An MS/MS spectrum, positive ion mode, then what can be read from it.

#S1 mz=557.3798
++++, above 70% of base peak: 557.3804 [precursor],497.3593 [C30H50NaO4+]. ++, 10-30%: 165.0885 [C8H14NaO2+]. +, below 10%: 81.0699 [C6H9+],497.4301,147.1164,95.0855 [C7H11+],135.1171,83.0855 [C6H11+],93.0699 [C7H9+],219.2510,67.0547,78.9074,128.1536.
Result: Ion formula probably C32H54NaO6+. Elutes at 6.3 min.

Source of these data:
Source given for the study: environmental samples
Instrument: Q Exactive
Method: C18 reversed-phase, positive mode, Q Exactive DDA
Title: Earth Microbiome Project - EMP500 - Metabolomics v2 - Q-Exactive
